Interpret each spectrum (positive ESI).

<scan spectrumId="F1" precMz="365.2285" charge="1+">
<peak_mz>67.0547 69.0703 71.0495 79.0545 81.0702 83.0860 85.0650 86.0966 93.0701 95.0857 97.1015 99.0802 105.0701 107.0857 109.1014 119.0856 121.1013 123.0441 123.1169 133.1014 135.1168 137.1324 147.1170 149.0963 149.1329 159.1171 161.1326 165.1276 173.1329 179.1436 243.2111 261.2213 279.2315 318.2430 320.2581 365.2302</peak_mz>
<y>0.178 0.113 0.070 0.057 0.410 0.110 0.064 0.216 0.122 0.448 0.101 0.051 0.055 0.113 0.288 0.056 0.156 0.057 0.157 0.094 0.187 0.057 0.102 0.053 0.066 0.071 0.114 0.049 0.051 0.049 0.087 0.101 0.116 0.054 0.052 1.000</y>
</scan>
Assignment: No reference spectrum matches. No formula scored well. By mass alone: 173.1329 C13H17+, 161.1326 C12H17+, 159.1171 C12H15+, 149.1329 C11H17+, 147.1170 C11H15+, 137.1324 C10H17+, 135.1168 C10H15+, 133.1014 C10H13+, 123.1169 C9H15+, 121.1013 C9H13+, 119.0856 C9H11+, 109.1014 C8H13+, 107.0857 C8H11+, 105.0701 C8H9+, 97.1015 C7H13+, 95.0857 C7H11+, 93.0701 C7H9+, 86.0966 C5H12N+, 83.0860 C6H11+, 81.0702 C6H9+, 79.0545 C6H7+, 71.0495 C4H7O+, 69.0703 C5H9+, 67.0547 C5H7+. Often a marker: 86.0966 (leucine or isoleucine immonium); isomers are possible. It comes off at 5.1 min.

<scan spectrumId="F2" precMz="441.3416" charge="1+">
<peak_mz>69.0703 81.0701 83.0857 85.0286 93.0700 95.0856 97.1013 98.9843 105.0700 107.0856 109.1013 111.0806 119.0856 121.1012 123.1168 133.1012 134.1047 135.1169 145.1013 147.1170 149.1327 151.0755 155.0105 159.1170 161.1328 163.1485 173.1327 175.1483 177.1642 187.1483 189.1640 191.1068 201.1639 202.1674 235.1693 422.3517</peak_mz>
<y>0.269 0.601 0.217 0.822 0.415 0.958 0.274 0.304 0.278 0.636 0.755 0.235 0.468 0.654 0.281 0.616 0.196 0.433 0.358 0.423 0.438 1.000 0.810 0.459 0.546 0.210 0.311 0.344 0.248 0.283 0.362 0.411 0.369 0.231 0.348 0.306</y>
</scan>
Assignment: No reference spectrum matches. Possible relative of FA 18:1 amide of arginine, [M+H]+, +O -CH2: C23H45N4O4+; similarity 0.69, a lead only. No formula scored well. By mass alone: 173.1327 C13H17+, 163.1485 C12H19+, 161.1328 C12H17+, 159.1170 C12H15+, 149.1327 C11H17+, 147.1170 C11H15+, 145.1013 C11H13+, 135.1169 C10H15+, 133.1012 C10H13+, 123.1168 C9H15+, 121.1012 C9H13+, 119.0856 C9H11+, 109.1013 C8H13+, 107.0856 C8H11+, 105.0700 C8H9+, 97.1013 C7H13+, 95.0856 C7H11+, 93.0700 C7H9+, 85.0286 C4H5O2+, 83.0857 C6H11+, 81.0701 C6H9+, 69.0703 C5H9+. It comes off at 5.1 min.

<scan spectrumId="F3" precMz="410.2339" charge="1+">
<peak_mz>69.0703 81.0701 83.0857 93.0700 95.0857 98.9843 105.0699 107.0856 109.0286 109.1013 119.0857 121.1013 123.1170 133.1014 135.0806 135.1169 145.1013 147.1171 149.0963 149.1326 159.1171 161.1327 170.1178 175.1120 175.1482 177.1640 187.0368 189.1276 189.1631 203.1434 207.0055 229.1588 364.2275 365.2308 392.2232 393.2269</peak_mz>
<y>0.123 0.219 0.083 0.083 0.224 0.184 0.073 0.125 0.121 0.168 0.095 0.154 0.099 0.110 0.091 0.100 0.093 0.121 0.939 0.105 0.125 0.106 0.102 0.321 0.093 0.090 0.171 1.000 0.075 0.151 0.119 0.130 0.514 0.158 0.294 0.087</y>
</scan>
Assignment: C25H32NO4+; most likely C25H31NO4 as [M+H]+. No structure assigned. It comes off at 5.1 min.
Fragment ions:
- 69.0703: C5H9+
- 81.0701: C6H9+
- 83.0857: C6H11+
- 93.0700: C7H9+
- 95.0857: C7H11+
- 105.0699: C8H9+
- 107.0856: C8H11+
- 109.0286: C6H5O2+
- 109.1013: C8H13+
- 119.0857: C9H11+
- 121.1013: C9H13+
- 123.1170: C9H15+
- 133.1014: C10H13+
- 135.0806: C9H11O+
- 135.1169: C10H15+
- 145.1013: C11H13+
- 147.1171: C11H15+
- 149.0963: C10H13O+
- 149.1326: C11H17+
- 159.1171: C12H15+
- 161.1327: C12H17+
- 170.1178: C9H16NO2+
- 175.1120: C12H15O+
- 175.1482: C13H19+
- 177.1640: C13H21+
- 189.1276: C13H17O+
- 189.1631: C14H21+
- 203.1434: C14H19O+
- 229.1588: C16H21O+ loss of C9H11NO3
- 364.2275: C24H30NO2+ loss of CH2O2
- 392.2232: C25H30NO3+ loss of H2O

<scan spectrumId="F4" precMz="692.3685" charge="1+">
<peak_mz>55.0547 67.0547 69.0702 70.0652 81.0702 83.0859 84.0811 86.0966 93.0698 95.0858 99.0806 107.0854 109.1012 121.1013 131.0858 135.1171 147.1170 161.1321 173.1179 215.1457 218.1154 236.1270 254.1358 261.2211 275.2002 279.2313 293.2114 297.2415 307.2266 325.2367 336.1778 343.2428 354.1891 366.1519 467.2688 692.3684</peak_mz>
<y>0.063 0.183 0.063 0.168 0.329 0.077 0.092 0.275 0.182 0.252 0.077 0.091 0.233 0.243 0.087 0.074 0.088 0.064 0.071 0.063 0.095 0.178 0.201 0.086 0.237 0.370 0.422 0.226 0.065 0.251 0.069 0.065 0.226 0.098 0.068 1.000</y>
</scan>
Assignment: Tentative composition C33H55N3NaO11+. A better scan would help confirm this. It comes off at 5.1 min.
Fragment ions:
- 55.0547: C4H7+
- 67.0547: C5H7+
- 69.0702: C5H9+
- 70.0652: C4H8N+
- 81.0702: C6H9+
- 83.0859: C6H11+
- 84.0811: C5H10N+
- 86.0966: C5H12N+
- 93.0698: C7H9+
- 95.0858: C7H11+
- 99.0806: C6H11O+
- 107.0854: C8H11+
- 109.1012: C8H13+
- 121.1013: C9H13+
- 131.0858: C10H11+
- 135.1171: C10H15+
- 147.1170: C11H15+
- 161.1321: C12H17+
- 173.1179: C9H17O3+
- 218.1154: C11H17NNaO2+
- 261.2211: C18H29O+
- 275.2002: C18H27O2+
- 293.2114: C18H29O3+
- 307.2266: C19H31O3+
- 343.2428: C26H31+
- 692.3684: C33H55N3NaO11+ precursor
Candidates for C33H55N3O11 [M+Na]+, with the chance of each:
- 7% CC(C)C1OC(=O)C(C(C)C)N(C)C(=O)C(C(C)C)OC(=O)C(C(C)C(=O)O)N(C)C(=O)C(C(C)C)OC(=O)C(C(C)C)N(C)C1=O (in silico)
- 4% CC(C)C1OC(=O)C(C(C)C)N(C)C(=O)C(C(C)C)OC(=O)C(C(C)C)N(C)C(=O)C(C(C)C(=O)O)OC(=O)C(C(C)C)N(C)C1=O (in silico)
- 89% not listed

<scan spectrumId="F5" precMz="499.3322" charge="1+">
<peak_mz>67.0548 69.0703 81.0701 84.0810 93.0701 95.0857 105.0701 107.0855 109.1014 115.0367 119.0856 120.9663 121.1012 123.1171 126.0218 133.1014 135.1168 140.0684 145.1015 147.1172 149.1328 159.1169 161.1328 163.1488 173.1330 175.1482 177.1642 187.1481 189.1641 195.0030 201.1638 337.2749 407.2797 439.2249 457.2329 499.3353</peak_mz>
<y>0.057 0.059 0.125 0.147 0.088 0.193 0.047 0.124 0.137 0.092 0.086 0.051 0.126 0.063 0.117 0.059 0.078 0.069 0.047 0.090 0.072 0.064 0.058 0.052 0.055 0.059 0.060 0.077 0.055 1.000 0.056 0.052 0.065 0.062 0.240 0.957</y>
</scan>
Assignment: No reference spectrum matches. No formula scored well. By mass alone: 173.1330 C13H17+, 163.1488 C12H19+, 161.1328 C12H17+, 159.1169 C12H15+, 149.1328 C11H17+, 147.1172 C11H15+, 135.1168 C10H15+, 133.1014 C10H13+, 123.1171 C9H15+, 121.1012 C9H13+, 119.0856 C9H11+, 109.1014 C8H13+, 107.0855 C8H11+, 95.0857 C7H11+, 93.0701 C7H9+, 84.0810 C5H10N+, 81.0701 C6H9+, 69.0703 C5H9+, 67.0548 C5H7+. It comes off at 5.0 min.

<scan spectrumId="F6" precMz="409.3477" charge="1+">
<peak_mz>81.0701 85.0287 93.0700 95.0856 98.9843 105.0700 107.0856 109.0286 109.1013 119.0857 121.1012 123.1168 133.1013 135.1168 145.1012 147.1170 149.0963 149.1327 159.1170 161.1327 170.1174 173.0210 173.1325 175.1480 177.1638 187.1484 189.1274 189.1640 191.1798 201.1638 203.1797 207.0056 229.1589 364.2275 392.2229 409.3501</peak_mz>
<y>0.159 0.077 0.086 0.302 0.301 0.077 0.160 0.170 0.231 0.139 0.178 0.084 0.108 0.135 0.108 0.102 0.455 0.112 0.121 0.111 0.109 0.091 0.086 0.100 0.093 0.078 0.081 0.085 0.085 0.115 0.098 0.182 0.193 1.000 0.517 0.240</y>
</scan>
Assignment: Tentative composition C29H45O+. A better scan would help confirm this. It comes off at 5.1 min.
Fragment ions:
- 81.0701: C6H9+
- 93.0700: C7H9+
- 95.0856: C7H11+
- 105.0700: C8H9+
- 107.0856: C8H11+
- 109.1013: C8H13+
- 119.0857: C9H11+
- 121.1012: C9H13+
- 123.1168: C9H15+
- 133.1013: C10H13+
- 135.1168: C10H15+
- 145.1012: C11H13+
- 147.1170: C11H15+
- 149.0963: C10H13O+
- 149.1327: C11H17+
- 159.1170: C12H15+
- 161.1327: C12H17+
- 173.1325: C13H17+
- 175.1480: C13H19+
- 177.1638: C13H21+
- 187.1484: C14H19+
- 189.1274: C13H17O+
- 189.1640: C14H21+
- 191.1798: C14H23+
- 201.1638: C15H21+
- 203.1797: C15H23+
- 229.1589: C16H21O+ loss of C13H24
- 409.3501: C29H45O+ precursor

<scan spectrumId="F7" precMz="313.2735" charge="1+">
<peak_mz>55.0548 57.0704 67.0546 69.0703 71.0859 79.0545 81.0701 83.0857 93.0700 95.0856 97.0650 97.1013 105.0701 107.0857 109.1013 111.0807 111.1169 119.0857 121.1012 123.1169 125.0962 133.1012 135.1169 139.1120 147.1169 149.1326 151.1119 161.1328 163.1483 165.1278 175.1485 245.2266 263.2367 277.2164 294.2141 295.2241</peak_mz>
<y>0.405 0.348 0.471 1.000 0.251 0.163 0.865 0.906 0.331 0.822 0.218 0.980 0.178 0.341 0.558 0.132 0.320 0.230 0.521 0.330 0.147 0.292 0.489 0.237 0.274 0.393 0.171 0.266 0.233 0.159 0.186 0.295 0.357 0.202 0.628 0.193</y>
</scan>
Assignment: A weak lead: FA 18:1;O methyl ester, C19H36O3, [M+H]+. It comes off at 5.1 min.
Fragment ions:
- 55.0548: C4H7+
- 57.0704: C4H9+
- 67.0546: C5H7+
- 69.0703: C5H9+
- 71.0859: C5H11+
- 79.0545: C6H7+
- 81.0701: C6H9+
- 83.0857: C6H11+
- 93.0700: C7H9+
- 95.0856: C7H11+
- 97.0650: C6H9O+
- 97.1013: C7H13+
- 105.0701: C8H9+
- 107.0857: C8H11+
- 109.1013: C8H13+
- 111.0807: C7H11O+
- 111.1169: C8H15+
- 119.0857: C9H11+ loss of C10H26O3
- 121.1012: C9H13+ loss of C10H24O3
- 123.1169: C9H15+ loss of C10H22O3
- 125.0962: C8H13O+ loss of C11H24O2
- 133.1012: C10H13+ loss of C9H24O3
- 135.1169: C10H15+ loss of C9H22O3
- 139.1120: C9H15O+ loss of C10H22O2
- 147.1169: C11H15+ loss of C8H22O3
- 149.1326: C11H17+ loss of C8H20O3
- 151.1119: C10H15O+ loss of C9H22O2
- 161.1328: C12H17+ loss of C7H20O3
- 163.1483: C12H19+ loss of C7H18O3
- 165.1278: C11H17O+ loss of C8H20O2
- 245.2266: C18H29+ loss of CH8O3
- 263.2367: C18H31O+ loss of CH6O2

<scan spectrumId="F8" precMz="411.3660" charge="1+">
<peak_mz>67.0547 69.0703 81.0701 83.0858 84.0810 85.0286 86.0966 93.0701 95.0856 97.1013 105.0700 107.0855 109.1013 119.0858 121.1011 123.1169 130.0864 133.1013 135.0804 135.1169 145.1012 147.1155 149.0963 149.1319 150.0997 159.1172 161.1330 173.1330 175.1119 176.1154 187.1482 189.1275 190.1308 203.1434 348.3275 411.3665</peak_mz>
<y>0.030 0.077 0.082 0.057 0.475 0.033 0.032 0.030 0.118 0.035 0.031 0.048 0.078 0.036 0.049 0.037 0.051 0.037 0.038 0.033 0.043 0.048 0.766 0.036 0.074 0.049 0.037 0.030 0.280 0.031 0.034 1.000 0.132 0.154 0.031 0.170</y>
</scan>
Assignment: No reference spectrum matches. No formula scored well. By mass alone: 109.1013 C8H13+, 95.0856 C7H11+, 84.0810 C5H10N+, 83.0858 C6H11+, 81.0701 C6H9+, 69.0703 C5H9+. Often a marker: 84.0810 (lysine or pipecolate immonium); isomers are possible. It comes off at 5.2 min.

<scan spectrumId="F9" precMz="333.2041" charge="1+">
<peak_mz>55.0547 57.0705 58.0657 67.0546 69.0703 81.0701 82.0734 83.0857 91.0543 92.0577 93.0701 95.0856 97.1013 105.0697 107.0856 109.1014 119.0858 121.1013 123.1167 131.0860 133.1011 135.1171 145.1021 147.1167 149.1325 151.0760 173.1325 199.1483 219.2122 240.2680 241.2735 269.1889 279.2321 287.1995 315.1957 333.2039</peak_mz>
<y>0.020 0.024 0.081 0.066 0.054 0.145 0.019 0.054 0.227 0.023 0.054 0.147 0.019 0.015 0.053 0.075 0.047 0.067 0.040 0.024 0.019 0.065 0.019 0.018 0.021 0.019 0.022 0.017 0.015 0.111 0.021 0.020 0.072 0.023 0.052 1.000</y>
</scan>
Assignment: C18H30NaO4+; most likely C18H30O4 as [M+Na]+. No structure assigned. It comes off at 5.1 min.
Fragment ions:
- 55.0547: C4H7+
- 57.0705: C4H9+
- 67.0546: C5H7+
- 69.0703: C5H9+
- 81.0701: C6H9+
- 83.0857: C6H11+
- 91.0543: C7H7+
- 93.0701: C7H9+
- 95.0856: C7H11+
- 97.1013: C7H13+
- 105.0697: C8H9+
- 107.0856: C8H11+
- 109.1014: C8H13+
- 119.0858: C9H11+
- 121.1013: C9H13+
- 123.1167: C9H15+
- 131.0860: C10H11+
- 133.1011: C10H13+
- 135.1171: C10H15+ loss of C8H15NaO4
- 145.1021: C11H13+ loss of C7H17NaO4
- 147.1167: C11H15+ loss of C7H15NaO4
- 149.1325: C11H17+ loss of C7H13NaO4
- 151.0760: C9H11O2+ loss of C9H19NaO2
- 173.1325: C13H17+ loss of C5H13NaO4
- 199.1483: C15H19+ loss of C3H11NaO4
- 219.2122: C16H27+ loss of C2H3NaO4
- 269.1889: C17H26NaO+ loss of CH2O2 + H2O
- 287.1995: C17H28NaO2+ loss of CH2O2
- 333.2039: C18H30NaO4+ precursor

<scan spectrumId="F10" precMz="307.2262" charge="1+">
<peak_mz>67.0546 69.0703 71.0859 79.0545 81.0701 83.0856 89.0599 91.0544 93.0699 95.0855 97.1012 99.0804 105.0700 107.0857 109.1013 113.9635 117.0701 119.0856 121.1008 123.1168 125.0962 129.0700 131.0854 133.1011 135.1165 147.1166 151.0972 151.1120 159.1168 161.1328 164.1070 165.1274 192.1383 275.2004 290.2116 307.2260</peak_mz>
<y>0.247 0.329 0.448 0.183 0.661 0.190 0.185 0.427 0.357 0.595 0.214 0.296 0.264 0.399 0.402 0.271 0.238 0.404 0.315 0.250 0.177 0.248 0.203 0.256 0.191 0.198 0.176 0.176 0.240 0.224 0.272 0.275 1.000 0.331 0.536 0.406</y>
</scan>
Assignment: Composition C19H31O3+; not identified further. It comes off at 5.1 min.
Fragment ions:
- 67.0546: C5H7+
- 69.0703: C5H9+
- 71.0859: C5H11+
- 79.0545: C6H7+
- 81.0701: C6H9+
- 83.0856: C6H11+
- 91.0544: C7H7+
- 93.0699: C7H9+
- 95.0855: C7H11+
- 97.1012: C7H13+
- 99.0804: C6H11O+
- 105.0700: C8H9+
- 107.0857: C8H11+
- 109.1013: C8H13+ loss of C11H18O3
- 117.0701: C9H9+ loss of C10H22O3
- 119.0856: C9H11+ loss of C10H20O3
- 121.1008: C9H13+ loss of C10H18O3
- 123.1168: C9H15+ loss of C10H16O3
- 125.0962: C8H13O+ loss of C11H18O2
- 129.0700: C10H9+ loss of C9H22O3
- 131.0854: C10H11+ loss of C9H20O3
- 133.1011: C10H13+ loss of C9H18O3
- 135.1165: C10H15+ loss of C9H16O3
- 147.1166: C11H15+ loss of C8H16O3
- 151.1120: C10H15O+ loss of C9H16O2
- 159.1168: C12H15+ loss of C7H16O3
- 161.1328: C12H17+ loss of C7H14O3
- 165.1274: C11H17O+ loss of C8H14O2
- 275.2004: C18H27O2+ loss of CH4O
- 307.2260: C19H31O3+ precursor

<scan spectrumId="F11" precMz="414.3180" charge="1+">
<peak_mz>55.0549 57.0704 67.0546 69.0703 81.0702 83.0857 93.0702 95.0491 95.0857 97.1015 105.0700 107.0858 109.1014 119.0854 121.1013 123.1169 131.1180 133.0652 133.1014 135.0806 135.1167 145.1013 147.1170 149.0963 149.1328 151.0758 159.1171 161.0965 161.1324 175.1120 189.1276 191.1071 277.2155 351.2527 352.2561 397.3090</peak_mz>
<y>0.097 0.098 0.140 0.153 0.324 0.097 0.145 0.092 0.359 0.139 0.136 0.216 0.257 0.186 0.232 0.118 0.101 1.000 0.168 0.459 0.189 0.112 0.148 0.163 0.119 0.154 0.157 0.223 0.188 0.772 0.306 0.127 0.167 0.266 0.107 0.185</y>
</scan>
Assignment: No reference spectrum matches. No formula scored well. By mass alone: 161.1324 C12H17+, 159.1171 C12H15+, 149.1328 C11H17+, 147.1170 C11H15+, 145.1013 C11H13+, 135.1167 C10H15+, 133.1014 C10H13+, 123.1169 C9H15+, 121.1013 C9H13+, 119.0854 C9H11+, 109.1014 C8H13+, 107.0858 C8H11+, 105.0700 C8H9+, 97.1015 C7H13+, 95.0857 C7H11+, 93.0702 C7H9+, 83.0857 C6H11+, 81.0702 C6H9+, 69.0703 C5H9+, 67.0546 C5H7+, 57.0704 C4H9+, 55.0549 C4H7+. It comes off at 5.1 min.

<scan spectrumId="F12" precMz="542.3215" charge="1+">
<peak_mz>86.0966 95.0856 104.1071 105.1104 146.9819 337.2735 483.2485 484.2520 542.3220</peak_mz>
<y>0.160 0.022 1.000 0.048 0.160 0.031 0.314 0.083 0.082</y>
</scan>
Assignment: C26H50NNaO7P+; most likely C26H50NO7P as [M+Na]+. No structure assigned. Likely class: Glycerophospholipids. It comes off at 5.1 min.
Fragment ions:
- 86.0966: C5H12N+
- 104.1071: C5H14NO+
- 146.9819: C2H5NaO4P+
- 483.2485: C23H41NaO7P+ loss of C3H9N
- 542.3220: C26H50NNaO7P+ precursor

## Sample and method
Source: Mus musculus
Instrument: Q Exactive
Study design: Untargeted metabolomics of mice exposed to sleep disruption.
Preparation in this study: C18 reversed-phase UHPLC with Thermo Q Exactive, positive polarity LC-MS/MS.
Strain: C57BL/6N
Treatment: sleep disruption (group not specified)
Method: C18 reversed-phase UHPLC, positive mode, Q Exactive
Study: ONR MouseStudy
